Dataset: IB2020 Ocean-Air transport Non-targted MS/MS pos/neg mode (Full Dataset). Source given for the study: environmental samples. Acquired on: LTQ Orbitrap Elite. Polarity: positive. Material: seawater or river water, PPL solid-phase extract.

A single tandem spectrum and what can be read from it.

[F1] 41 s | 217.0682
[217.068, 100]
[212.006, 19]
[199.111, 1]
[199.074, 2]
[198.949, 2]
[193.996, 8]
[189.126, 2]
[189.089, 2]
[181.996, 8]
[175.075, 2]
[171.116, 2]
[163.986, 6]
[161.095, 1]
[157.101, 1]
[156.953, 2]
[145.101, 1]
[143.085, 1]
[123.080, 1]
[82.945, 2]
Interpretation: Fragments with one fitting formula: 157.101 C12H13+, 145.101 C11H13+, 143.085 C11H11+.
